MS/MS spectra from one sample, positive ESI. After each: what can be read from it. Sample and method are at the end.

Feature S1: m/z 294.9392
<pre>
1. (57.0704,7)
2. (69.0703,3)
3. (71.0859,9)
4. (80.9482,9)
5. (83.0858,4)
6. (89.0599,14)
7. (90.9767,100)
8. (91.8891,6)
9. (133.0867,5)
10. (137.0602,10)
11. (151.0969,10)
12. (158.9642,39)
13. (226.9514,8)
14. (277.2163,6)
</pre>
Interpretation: Probably not a sample metabolite as such: salt cluster ion, C4O4F6Na3+. Estimated probability 0.93. RT 305 s.

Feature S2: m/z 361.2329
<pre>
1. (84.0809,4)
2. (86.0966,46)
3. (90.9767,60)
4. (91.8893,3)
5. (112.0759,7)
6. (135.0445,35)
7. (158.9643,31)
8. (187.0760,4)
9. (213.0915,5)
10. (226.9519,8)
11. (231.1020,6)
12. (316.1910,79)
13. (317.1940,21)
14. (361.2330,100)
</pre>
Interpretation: Low-mass fragments fit 112.0759 C6H10NO+, 86.0966 C5H12N+. Commonly read as 86.0966 (leucine or isoleucine immonium), though other structures fit. RT 307 s.

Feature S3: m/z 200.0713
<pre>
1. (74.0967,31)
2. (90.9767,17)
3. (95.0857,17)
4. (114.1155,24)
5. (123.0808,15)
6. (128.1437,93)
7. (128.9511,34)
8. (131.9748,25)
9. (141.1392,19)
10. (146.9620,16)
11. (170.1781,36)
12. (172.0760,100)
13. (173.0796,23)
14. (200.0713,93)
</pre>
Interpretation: Precursor loses CO to 172.0760. Low-mass fragments fit 123.0808 C8H11O+. RT 306 s.

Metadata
Source: Homo sapiens
MS platform: Q Exactive
Preparation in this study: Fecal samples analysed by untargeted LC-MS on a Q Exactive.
Material: feces
Clinical group: inflammatory bowel disease
Title: IBD Stool Samples Metabolomics
Keywords: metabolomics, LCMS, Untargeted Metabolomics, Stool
